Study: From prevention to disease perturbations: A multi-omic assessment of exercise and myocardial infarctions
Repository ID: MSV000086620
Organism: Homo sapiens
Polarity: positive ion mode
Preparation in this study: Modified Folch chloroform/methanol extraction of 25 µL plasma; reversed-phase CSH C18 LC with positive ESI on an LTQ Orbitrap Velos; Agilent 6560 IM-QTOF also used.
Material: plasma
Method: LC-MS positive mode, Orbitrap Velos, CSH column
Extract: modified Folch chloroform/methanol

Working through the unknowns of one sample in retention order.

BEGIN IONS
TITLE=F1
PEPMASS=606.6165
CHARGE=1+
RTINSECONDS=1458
236.238 9 C16H30N+
237.241 7
250.253 4 C17H32N+
252.269 14 C17H34N+
253.272 12
264.269 100 C18H34N+
265.272 95
266.284 98 C18H36N+
267.288 4
282.279 21 C18H36NO+
283.283 20
284.295 17 C18H38NO+
340.358 37 C22H46NO+
341.361 5
587.596 4
588.608 55 C40H78NO+ (H2O lost)
589.612 5
END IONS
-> C40H80NO2+; most likely C40H79NO2 as [M+H]+. No structure assigned.
Structure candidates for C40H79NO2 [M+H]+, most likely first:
N-[(E,2S,3R)-3-hydroxyoctadec-4-en-2-yl]docosanamide, CCCCCCCCCCCCCC=CC(O)C(C)NC(=O)CCCCCCCCCCCCCCCCCCCCC (0.41)
something else (0.59)

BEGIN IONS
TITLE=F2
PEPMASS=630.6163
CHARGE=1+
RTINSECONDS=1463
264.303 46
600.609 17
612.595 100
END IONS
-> Ion formula probably C42H80NO2+. Much of the strong signal is not assigned to this ion.

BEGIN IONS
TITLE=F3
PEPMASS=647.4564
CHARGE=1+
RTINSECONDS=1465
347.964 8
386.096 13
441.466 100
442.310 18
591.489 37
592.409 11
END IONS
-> Composition C42H64O3P+; not identified further. This scan alone may not settle the call.

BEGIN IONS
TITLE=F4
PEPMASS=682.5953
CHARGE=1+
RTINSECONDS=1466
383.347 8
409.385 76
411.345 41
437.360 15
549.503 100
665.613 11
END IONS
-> Ion formula probably C41H80NO6+.

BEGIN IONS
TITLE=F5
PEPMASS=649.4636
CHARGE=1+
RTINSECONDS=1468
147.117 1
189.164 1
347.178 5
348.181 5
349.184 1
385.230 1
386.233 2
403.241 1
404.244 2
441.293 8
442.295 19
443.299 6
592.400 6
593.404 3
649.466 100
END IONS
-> Ion formula probably C42H64O3P+. The selected precursor is its M+2 isotope peak.

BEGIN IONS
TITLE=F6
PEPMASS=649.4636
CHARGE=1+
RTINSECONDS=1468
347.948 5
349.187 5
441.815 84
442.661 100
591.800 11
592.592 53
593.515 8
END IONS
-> Ion formula probably C42H64O3P+. The selected precursor is its M+2 isotope peak.

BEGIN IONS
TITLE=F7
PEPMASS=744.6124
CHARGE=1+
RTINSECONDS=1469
95.085 5 C7H11+
109.101 5 C8H13+
161.132 77 C12H17+
209.190 5 C14H25O+
471.346 22 C30H47O4+
473.362 14 C30H49O4+
499.378 12 C32H51O4+
501.394 17 C32H53O4+
521.456 100 C33H61O4+
646.308 9
END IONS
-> Ion formula probably C46H82NO6+.

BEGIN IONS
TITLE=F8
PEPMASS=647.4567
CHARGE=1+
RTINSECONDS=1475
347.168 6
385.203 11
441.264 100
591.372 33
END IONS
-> Composition C42H64O3P+; not identified further. This scan alone may not settle the call.

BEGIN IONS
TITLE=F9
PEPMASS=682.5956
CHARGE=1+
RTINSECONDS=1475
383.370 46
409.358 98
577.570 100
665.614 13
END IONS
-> Composition C41H80NO6+; not identified further. This scan alone may not settle the call.

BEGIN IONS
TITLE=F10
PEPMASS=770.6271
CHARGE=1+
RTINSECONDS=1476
95.085 8 C7H11+
109.101 6 C8H13+
119.085 5 C9H11+
123.117 5 C9H15+
161.132 91 C12H17+
211.206 5 C14H27O+
263.237 6 C18H31O+
473.362 29 C30H49O4+
499.378 10 C32H51O4+
525.393 32 C34H53O4+
547.471 100 C35H63O4+
END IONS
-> Ion formula probably C48H84NO6+.

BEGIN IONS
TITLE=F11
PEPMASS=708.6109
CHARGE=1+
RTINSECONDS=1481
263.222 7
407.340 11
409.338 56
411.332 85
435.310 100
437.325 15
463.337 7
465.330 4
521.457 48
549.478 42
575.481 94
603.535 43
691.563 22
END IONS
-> Ion formula probably C43H82NO6+.

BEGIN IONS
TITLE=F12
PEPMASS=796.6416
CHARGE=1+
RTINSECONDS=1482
95.085 7 C7H11+
109.101 4 C8H13+
119.085 5 C9H11+
121.101 6 C9H13+
123.117 5 C9H15+
135.117 6 C10H15+
161.132 100 C12H17+
184.073 11 C9H12O4+•
237.222 6 C16H29O+
263.237 7 C18H31O+
499.378 28 C32H51O4+
525.393 38 C34H53O4+
527.411 4 C34H55O4+
573.487 92 C37H65O4+
END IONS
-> Ion formula probably C50H86NO6+.

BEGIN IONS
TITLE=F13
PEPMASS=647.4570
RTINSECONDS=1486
347.173 7
385.206 12
441.253 100 C27H38O3P+
591.382 34
END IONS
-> Tentatively Irgafos 168, CC(C)(C)c1ccc(OP(Oc2ccc(C(C)(C)C)cc2C(C)(C)C)Oc2ccc(C(C)(C)C)cc2C(C)(C)C)c(C(C)(C)C)c1 (C42H63O3P, [M+H]+). This scan alone may not settle the call.
Structure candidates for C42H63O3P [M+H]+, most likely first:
Irgafos 168, CC(C)(C)c1ccc(OP(Oc2ccc(C(C)(C)C)cc2C(C)(C)C)Oc2ccc(C(C)(C)C)cc2C(C)(C)C)c(C(C)(C)C)c1 (0.65)
tris(2,5-dibutylphenyl) phosphite, CCCCc1ccc(CCCC)c(OP(Oc2cc(CCCC)ccc2CCCC)Oc2cc(CCCC)ccc2CCCC)c1 (0.03)
something else (0.32)

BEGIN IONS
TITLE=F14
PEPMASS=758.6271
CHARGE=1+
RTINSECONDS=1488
91.054 8 C7H7+
93.070 32 C7H9+
95.085 11 C7H11+
105.045 4
107.085 4 C8H11+
109.101 9 C8H13+
121.101 25 C9H13+
123.117 7 C9H15+
131.085 6 C10H11+
149.096 12 C10H13O+
161.132 18 C12H17+
184.073 20 C9H12O4+•
239.237 7 C16H31O+
263.237 8 C18H31O+
313.274 9 C19H37O3+
461.362 16 C29H49O4+
485.363 22 C31H49O4+
486.366 4
487.378 5 C31H51O4+
499.378 5 C32H51O4+
535.472 18 C34H63O4+
575.503 100 C37H67O4+
576.507 30
END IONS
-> Ion formula probably C47H84NO6+.

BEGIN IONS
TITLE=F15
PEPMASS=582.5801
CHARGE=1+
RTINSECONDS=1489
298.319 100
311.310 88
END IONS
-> Composition C37H76NO3+; not identified further. This scan alone may not settle the call.

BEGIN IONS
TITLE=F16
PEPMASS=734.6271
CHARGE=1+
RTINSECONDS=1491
437.412 16
461.417 24
463.388 6
547.488 5
575.501 100 C37H67O4+
717.569 10
END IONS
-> Ion formula probably C45H84NO6+.

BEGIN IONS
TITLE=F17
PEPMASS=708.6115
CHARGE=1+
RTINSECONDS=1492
409.346 6
411.328 4
435.364 21
437.359 19
523.478 9
549.486 100 C35H65O4+
691.606 5
END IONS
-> Ion formula probably C43H82NO6+.

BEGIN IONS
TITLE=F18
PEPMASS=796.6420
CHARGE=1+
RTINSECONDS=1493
243.219 5
261.225 8
313.303 4
499.460 4
501.408 59
523.381 32
525.405 8
573.513 100 C37H67NO3+•
575.473 6
761.635 8
779.616 22 C50H83O6+ (NH3 lost)
796.648 27 C50H86NO6+ precursor
END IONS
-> Ion formula probably C50H86NO6+. This scan alone may not settle the call.

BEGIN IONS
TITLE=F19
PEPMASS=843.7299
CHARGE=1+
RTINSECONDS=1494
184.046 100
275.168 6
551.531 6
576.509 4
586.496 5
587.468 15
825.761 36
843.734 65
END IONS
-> Ion formula probably C49H100N2O6P+. This scan alone may not settle the call.
